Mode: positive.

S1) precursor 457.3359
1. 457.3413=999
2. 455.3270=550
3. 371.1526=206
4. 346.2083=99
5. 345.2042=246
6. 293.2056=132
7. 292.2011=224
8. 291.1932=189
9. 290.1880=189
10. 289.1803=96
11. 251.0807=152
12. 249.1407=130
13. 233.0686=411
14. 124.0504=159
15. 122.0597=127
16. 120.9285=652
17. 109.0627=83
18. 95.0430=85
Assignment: By mass alone: 124.0504 C5H6N3O+, 122.0597 C7H8NO+. No formula scored well. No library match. RT 4.9 min.

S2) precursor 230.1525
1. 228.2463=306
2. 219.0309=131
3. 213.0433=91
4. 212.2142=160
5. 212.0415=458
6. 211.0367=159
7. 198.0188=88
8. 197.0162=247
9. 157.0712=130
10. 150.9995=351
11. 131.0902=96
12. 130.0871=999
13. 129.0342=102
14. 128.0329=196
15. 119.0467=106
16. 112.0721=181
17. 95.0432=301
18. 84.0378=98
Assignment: No formula scored well. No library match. RT 3.0 min.

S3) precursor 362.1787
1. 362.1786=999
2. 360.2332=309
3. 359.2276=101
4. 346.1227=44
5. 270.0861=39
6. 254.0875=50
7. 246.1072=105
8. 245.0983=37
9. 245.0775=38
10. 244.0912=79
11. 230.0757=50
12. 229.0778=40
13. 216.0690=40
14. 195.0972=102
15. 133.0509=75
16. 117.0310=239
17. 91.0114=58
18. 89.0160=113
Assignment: By mass alone: 133.0509 C6H5N4+. No formula scored well. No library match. RT 3.6 min.

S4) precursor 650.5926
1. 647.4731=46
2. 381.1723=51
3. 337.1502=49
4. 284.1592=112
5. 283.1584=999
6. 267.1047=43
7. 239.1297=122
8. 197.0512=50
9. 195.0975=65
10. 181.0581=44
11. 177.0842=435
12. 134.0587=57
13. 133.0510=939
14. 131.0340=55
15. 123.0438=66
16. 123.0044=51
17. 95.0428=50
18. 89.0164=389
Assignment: By mass alone: 133.0510 C6H5N4+, 131.0340 C5H7O4+, 123.0438 C7H7O2+. No formula scored well. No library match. RT 6.5 min.

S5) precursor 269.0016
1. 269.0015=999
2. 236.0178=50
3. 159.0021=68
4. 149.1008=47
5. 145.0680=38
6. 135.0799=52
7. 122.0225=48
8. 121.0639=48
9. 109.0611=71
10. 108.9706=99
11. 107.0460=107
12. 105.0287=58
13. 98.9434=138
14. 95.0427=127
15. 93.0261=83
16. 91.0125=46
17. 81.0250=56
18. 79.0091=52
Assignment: No formula scored well. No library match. RT 3.5 min.

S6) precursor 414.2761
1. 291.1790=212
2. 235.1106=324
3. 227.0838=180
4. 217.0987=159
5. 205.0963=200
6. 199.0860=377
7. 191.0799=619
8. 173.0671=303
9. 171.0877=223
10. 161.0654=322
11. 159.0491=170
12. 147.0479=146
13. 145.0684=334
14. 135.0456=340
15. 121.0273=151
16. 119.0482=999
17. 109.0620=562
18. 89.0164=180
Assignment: By mass alone: 171.0877 C6H11N4O2+. No formula scored well. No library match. RT 3.2 min.

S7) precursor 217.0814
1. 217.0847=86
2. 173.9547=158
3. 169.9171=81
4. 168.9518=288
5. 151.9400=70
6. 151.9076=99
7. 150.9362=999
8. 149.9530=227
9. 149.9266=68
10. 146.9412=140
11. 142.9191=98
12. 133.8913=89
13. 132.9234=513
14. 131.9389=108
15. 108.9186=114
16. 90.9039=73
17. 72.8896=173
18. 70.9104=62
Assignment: Reads as inorganic or metal-containing ion. Confidence 0.80. RT 9.3 min.

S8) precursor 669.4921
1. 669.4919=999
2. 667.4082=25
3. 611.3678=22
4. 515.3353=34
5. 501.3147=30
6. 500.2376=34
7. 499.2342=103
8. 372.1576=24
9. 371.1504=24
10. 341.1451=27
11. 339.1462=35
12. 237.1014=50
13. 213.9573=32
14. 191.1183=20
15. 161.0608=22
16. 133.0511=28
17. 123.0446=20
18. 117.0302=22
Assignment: By mass alone: 133.0511 C6H5N4+. No formula scored well. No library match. RT 5.0 min.

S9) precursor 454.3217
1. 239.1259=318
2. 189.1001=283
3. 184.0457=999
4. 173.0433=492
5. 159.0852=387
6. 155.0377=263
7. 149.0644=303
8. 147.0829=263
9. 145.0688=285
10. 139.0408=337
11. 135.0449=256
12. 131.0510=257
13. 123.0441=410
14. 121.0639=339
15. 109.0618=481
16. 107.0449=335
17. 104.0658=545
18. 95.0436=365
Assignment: By mass alone: 123.0441 C7H7O2+. No formula scored well. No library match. RT 3.3 min.

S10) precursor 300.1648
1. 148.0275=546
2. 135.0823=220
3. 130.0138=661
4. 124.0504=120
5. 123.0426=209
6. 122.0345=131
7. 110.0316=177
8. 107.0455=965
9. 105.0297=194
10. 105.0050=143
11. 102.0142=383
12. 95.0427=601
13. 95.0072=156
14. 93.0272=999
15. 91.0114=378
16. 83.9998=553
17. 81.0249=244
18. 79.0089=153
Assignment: By mass alone: 124.0504 C5H6N3O+, 122.0345 C5H4N3O+. No formula scored well. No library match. RT 2.3 min.

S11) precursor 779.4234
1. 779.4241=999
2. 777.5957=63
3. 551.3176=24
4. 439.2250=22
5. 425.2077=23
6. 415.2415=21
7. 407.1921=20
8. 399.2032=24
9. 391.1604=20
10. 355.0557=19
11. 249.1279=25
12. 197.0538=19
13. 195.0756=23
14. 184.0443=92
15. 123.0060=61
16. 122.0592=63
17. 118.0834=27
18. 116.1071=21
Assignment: By mass alone: 116.1071 C6H14NO+. No formula scored well. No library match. RT 6.1 min.

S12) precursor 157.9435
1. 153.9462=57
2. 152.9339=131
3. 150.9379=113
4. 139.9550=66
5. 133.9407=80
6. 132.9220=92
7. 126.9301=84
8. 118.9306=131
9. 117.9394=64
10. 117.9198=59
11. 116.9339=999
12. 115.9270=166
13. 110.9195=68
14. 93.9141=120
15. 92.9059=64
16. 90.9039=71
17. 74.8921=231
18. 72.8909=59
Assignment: Reads as inorganic or metal-containing ion. Confidence 0.80. RT 9.0 min.

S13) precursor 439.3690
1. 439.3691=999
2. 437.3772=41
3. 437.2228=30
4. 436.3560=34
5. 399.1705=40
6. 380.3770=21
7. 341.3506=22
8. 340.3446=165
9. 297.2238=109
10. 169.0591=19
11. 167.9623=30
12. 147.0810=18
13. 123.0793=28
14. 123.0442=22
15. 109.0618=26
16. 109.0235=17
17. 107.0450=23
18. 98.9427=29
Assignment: By mass alone: 123.0442 C7H7O2+. No formula scored well. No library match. RT 4.9 min.

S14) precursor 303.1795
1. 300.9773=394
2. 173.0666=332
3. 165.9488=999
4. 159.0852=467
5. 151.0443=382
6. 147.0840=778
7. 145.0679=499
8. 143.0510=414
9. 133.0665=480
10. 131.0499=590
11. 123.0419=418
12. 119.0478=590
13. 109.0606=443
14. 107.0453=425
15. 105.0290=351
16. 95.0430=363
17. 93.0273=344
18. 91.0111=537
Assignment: No formula scored well. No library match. RT 3.3 min.

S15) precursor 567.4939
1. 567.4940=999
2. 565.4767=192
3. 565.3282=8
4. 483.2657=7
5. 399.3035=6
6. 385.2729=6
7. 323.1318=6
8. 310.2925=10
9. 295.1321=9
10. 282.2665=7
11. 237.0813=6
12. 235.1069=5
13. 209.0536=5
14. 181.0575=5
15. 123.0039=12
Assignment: Candidate ion formulas, none certain: C42H63+ 0.27. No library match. RT 6.9 min.

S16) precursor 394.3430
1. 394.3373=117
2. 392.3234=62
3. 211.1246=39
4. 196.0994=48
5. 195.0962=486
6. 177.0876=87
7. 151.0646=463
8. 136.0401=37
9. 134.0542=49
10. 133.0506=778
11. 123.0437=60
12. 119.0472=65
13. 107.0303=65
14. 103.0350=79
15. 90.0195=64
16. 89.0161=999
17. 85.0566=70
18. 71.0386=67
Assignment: By mass alone: 133.0506 C6H5N4+, 123.0437 C7H7O2+. No formula scored well. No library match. RT 3.8 min.

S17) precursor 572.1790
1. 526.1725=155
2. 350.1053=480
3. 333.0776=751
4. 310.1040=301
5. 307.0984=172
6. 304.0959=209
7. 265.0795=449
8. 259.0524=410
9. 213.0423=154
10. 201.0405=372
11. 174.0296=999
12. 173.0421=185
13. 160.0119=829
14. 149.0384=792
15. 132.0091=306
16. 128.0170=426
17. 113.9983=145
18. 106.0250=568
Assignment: Neutral losses: CH2O2 to 526.1725. No formula scored well. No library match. RT 2.7 min.

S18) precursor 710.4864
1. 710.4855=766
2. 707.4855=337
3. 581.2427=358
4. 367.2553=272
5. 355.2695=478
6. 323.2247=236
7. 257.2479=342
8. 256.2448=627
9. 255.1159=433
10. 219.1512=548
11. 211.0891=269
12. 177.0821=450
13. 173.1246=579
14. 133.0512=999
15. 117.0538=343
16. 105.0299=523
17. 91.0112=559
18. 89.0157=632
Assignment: By mass alone: 133.0512 C6H5N4+. No formula scored well. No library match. RT 3.9 min.

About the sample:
Organism: Pseudo-nitzschia multistriata
MS platform: impact HD
Preparation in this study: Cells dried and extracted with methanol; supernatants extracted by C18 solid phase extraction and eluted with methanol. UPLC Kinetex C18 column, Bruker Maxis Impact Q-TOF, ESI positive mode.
Extract: methanol; C18 solid phase extraction
Material: culture supernatant (exometabolome)
Data set: Pseudo-nitzschia multistriata
